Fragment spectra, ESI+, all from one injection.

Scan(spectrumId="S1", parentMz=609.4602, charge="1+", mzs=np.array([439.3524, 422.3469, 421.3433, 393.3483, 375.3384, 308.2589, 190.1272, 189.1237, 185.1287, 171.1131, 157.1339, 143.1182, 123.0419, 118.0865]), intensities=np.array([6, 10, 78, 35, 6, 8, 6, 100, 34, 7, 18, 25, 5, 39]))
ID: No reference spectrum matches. Tentative formulas, best first: C33H61N4O6+ 0.22. Small ions: 157.1339 C8H17N2O+, 143.1182 C7H15N2O+, 118.0865 C5H12NO2+. Eluted at 8.3 min.

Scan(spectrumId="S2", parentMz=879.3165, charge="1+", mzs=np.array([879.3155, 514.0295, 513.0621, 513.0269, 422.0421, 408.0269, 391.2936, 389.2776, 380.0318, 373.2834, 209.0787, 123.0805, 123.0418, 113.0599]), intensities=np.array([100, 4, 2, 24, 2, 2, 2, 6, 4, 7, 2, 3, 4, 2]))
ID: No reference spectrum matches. Formula: undetermined. Small ions: 123.0805 C8H11O+, 113.0599 C6H9O2+. Eluted at 8.2 min.

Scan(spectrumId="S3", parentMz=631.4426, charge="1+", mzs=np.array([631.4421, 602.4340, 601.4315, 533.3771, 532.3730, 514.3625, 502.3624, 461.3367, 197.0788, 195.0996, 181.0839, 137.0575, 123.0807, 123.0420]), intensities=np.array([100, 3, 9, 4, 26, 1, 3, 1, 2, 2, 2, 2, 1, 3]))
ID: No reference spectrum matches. Formula: undetermined. Mass differences fit CH2O to 601.4315. Small ions: 123.0807 C8H11O+. Eluted at 8.3 min.

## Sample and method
Sample origin: Streptomyces sp.
Instrument: Q Exactive
Method: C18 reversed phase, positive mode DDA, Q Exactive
Time: 14 days
Medium: ISP-2 agar
Material: culture extract
Extract: methanol
Study: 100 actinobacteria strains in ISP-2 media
Keywords: Streptomyces, Natural Products, Actinobacteria
